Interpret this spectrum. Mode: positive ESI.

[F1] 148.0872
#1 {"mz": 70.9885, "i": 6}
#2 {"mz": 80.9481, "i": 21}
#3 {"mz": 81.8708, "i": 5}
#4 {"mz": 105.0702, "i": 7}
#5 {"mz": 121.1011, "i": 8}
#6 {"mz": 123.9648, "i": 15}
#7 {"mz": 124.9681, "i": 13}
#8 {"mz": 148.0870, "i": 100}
Ion formula probably C8H10N3+. A better scan would help confirm this. Retention 8.8 min.

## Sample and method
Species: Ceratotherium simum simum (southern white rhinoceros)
Acquired on: Q Exactive
Study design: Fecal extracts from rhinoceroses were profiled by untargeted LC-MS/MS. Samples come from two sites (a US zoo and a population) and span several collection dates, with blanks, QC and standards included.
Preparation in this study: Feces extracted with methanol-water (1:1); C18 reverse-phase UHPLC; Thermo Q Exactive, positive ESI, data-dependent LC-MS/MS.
Setting: zoo
Extract: methanol-water (1:1)
Latitude and longitude as deposited: 32.88 N, 117.23 W
Health: healthy
Material: feces
Method: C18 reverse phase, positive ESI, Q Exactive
Sex: female
Data set: SD Zoo - Rhino fecal samples 2019
Tags: Rhino, fecal
